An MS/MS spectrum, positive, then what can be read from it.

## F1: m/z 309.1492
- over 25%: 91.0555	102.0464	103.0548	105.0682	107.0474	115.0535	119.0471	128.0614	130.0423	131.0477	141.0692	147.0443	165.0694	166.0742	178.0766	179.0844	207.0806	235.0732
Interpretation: Ion formula probably C20H21O3+. This scan alone may not settle the call. tR 4.8 min.
Peaks: 102.0464 = C8H6+•; 103.0548 = C8H7+; 115.0535 = C9H7+; 128.0614 = C10H8+•; 130.0423 = C9H6O+•; 141.0692 = C11H9+; 147.0443 = C9H7O2+; 165.0694 = C13H9+; 178.0766 = C14H10+•; 179.0844 = C14H11+; 207.0806 = C15H11O+

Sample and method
Study organism: Homo sapiens
Mass spectrometer: maXis
Preparation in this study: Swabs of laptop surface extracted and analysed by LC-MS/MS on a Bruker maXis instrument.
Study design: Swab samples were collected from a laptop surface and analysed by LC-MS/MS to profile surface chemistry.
Material: laptop surface swab
Setting: laptop surface
Title: laptop v3
Keywords: Laptop
